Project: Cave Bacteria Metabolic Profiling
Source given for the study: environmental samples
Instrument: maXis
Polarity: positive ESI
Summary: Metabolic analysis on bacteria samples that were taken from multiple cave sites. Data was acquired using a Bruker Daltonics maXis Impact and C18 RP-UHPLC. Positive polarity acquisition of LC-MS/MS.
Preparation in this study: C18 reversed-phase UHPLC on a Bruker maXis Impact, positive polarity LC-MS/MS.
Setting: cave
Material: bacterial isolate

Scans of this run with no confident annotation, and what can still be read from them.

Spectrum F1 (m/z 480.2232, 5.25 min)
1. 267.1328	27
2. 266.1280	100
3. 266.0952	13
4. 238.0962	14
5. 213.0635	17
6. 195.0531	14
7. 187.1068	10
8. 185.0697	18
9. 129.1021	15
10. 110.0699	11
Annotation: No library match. Ranked ion formulas (unconfirmed): C25H35KN3O4+, score 0.59. The first would be C25H35N3O4 as [M+K]+. If C25H35KN3O4+: fragment formulas: 187.1068 C8H15N2O3+, 129.1021 C6H13N2O+, 110.0699 C5H8N3+.

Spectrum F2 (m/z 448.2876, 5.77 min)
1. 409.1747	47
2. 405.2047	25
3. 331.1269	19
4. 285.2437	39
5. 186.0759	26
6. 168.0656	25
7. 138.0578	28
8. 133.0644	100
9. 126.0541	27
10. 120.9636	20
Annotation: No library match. Formula: undetermined.

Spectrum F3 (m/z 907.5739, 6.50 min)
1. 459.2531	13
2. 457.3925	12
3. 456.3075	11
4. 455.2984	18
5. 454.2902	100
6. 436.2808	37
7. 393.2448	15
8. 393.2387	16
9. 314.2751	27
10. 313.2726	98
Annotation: Tentative composition C42H89N2O14P2+. Class: Glycerophospholipids. Another ion of the same compound would help confirm this.
Peaks:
- 313.2726 C19H37O3+

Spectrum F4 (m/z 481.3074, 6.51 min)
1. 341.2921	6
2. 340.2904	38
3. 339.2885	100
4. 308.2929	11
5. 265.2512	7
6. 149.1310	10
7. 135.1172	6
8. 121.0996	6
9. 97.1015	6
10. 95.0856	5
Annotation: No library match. Ranked ion formulas (unconfirmed): C29H41N2O4+, score 0.19. Small ions: 97.1015 C7H13+.

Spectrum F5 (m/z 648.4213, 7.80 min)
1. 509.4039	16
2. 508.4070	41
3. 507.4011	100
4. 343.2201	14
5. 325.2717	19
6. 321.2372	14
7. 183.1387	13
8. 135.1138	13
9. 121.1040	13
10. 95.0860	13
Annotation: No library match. Formula: undetermined. Neutral losses: C2H8NO4P to 507.4011.

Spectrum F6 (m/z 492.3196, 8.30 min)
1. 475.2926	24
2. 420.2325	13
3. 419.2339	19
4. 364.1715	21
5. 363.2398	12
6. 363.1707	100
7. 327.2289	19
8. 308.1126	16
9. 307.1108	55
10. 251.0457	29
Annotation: Tentative composition C30H42N3O3+. A better scan would help confirm this.
Peaks:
- 307.1108 C18H15N2O3+ loss of C12H27N
- 327.2289 C22H31O2+ loss of C8H11N3O
- 363.1707 C22H23N2O3+ loss of C8H19N
- 363.2398 C24H31N2O+ loss of C6H11NO2
- 419.2339 C26H31N2O3+ loss of C4H11N
- 420.2325 C25H30N3O3+ loss of C5H12
- 475.2926 C30H39N2O3+ loss of NH3
